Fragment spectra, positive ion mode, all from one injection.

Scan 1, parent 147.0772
84.044 (31, C4H6NO+ loss of CH5NO2), 84.078 (5), 87.043 (10), 101.074 (5), 102.055 (19, C4H8NO2+ loss of CH3NO), 102.090 (5), 130.051 (100, C5H8NO3+ loss of NH3), 131.053 (7), 147.077 (86, C5H11N2O3+ precursor)
-> [M+H]+ of C5H10N2O3, probably Glutamine, NC(=O)CCC(N)C(=O)O. Class: Carboxylic acids and derivatives. (p = 0.87). RT = 0.3 min.
Chance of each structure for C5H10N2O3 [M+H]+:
  Glutamine, NC(=O)CCC(N)C(=O)O (87%)
  none of these (13%)

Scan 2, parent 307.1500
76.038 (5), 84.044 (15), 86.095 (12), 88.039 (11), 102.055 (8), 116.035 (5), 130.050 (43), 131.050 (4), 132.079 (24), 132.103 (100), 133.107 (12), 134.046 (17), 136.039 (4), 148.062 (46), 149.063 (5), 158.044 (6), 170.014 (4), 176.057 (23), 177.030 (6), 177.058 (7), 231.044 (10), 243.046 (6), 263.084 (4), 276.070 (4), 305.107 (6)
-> Small ions: 130.050 C5H8NO3+, 116.035 C4H6NO3+, 102.055 C4H8NO2+, 88.039 C3H6NO2+, 76.038 C2H6NO2+. RT = 0.4 min

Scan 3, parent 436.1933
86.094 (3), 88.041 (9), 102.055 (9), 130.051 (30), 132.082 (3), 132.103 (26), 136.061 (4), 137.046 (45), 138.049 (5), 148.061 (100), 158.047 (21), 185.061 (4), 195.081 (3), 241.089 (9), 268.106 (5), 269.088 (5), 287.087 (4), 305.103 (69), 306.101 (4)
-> Small ions: 130.051 C5H8NO3+, 102.055 C4H8NO2+, 88.041 C3H6NO2+. RT = 0.6 min

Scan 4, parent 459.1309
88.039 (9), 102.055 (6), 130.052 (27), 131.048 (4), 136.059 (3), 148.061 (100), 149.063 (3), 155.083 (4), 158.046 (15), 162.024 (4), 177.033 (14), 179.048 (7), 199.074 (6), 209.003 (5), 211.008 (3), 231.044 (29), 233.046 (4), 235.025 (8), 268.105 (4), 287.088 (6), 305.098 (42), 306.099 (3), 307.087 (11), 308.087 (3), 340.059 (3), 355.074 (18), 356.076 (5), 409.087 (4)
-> Reads as metal adduct ion. (p = 0.52). RT = 0.6 min

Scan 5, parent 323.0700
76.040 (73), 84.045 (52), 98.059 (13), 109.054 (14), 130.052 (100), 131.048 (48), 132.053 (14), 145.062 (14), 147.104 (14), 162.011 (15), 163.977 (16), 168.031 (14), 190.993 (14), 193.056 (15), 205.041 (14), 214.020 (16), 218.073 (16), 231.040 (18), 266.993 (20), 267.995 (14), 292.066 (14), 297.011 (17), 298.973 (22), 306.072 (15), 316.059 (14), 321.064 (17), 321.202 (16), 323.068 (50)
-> Small ions: 84.045 C4H6NO+, 76.040 C2H6NO2+. Possible markers: 84.045 (glutamate or glutamine fragment). RT = 1.0 min

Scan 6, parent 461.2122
112.053 (11), 130.053 (11, C8H6N2+•), 141.063 (10, C4H10N2NaO2+), 146.168 (8), 154.991 (10), 173.093 (9, C7H13N2O3+), 173.131 (14), 180.958 (8), 182.061 (9, C12H8NO+), 203.099 (10), 215.054 (8, C7H12NaO6+), 223.054 (14), 235.089 (13, C15H11N2O+), 240.081 (10), 242.055 (10), 242.097 (100, C18H12N+), 252.075 (23), 258.041 (15), 290.076 (10), 308.091 (9), 341.185 (9), 355.249 (12), 371.761 (11), 412.149 (12), 412.301 (10), 417.443 (14), 458.492 (12), 459.246 (14)
-> Tentative composition C18H34N2NaO10+. This ion alone may not settle the call. (p = 0.53). RT = 1.2 min

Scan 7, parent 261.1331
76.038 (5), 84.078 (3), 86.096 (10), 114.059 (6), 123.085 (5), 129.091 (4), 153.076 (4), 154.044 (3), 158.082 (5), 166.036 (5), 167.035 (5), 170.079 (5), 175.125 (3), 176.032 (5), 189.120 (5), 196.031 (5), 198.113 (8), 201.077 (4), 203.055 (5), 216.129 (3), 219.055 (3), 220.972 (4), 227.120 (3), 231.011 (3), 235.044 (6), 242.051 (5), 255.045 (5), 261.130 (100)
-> Mass differences fit C5H8O4 to 129.091. RT = 1.4 min

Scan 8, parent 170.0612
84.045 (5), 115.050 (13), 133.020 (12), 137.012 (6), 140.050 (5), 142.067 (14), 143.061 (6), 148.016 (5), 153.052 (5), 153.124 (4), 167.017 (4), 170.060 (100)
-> Tentative composition C11H8NO+. This ion alone may not settle the call. RT = 1.4 min

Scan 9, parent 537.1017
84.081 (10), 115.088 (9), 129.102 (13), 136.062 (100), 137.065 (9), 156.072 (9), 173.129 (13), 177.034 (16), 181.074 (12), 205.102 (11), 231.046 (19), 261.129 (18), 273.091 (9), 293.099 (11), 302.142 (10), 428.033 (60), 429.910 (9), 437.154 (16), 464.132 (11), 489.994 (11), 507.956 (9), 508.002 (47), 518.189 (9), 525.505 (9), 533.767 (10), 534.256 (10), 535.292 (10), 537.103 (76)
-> Small ions: 115.088 C5H11N2O+, 84.081 C5H10N+. RT = 1.5 min

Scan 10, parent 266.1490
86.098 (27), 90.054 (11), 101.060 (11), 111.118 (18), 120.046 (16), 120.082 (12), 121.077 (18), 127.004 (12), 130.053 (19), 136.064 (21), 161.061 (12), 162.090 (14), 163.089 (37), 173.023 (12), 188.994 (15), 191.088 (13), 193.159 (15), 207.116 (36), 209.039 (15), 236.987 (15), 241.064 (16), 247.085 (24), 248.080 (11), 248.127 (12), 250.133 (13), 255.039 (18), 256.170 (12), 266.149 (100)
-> Small ions: 111.118 C8H15+. RT = 1.5 min

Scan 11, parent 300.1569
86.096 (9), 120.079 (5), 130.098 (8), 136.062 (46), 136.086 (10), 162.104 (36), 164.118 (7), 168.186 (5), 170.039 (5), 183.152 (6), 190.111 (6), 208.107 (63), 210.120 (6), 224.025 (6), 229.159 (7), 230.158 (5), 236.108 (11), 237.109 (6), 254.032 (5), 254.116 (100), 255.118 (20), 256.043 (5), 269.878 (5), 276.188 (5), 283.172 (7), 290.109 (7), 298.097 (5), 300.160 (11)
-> Mass differences fit C2H6O to 254.116. Small ions: 130.098 C5H12N3O+, 86.096 C5H12N+. RT = 1.6 min

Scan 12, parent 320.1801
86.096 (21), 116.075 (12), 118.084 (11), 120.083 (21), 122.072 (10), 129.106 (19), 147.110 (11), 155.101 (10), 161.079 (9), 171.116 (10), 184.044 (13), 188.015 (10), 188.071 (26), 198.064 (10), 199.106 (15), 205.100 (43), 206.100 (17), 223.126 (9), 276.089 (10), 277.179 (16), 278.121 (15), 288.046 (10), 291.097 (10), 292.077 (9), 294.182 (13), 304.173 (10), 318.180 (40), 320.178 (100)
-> Small ions: 86.096 C5H12N+. Possible markers: 86.096 (leucine or isoleucine immonium). RT = 1.9 min

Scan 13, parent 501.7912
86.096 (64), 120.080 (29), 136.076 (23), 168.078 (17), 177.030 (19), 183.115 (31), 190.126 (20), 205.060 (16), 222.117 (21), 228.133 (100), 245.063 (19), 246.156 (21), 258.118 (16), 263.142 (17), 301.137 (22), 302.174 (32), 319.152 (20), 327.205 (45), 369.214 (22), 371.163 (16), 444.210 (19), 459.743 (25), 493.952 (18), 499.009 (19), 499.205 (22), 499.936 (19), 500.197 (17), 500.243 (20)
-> Mass differences fit C3H6 to 459.743. Small ions: 86.096 C5H12N+. Possible markers: 86.096 (leucine or isoleucine immonium). RT = 2.0 min

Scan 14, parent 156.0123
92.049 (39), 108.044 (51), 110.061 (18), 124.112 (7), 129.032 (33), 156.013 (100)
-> C6H6NO2S+; most likely C6H5NO2S as [M+H]+. No structure assigned. RT = 2.0 min

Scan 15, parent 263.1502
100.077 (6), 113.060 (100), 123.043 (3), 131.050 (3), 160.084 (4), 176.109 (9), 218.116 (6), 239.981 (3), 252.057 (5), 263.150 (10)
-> Formula candidates: C13H19N4O2+ 0.17. Small ions: 100.077 C5H10NO+. RT = 2.1 min

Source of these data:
Species: Mus musculus
Instrument: maXis
Study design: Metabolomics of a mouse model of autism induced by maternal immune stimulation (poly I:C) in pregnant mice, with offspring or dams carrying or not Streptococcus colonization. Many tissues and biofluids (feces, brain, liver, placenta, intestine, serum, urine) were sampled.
This injection: treatment: poly I:C, no Streptococcus; material: brain
Data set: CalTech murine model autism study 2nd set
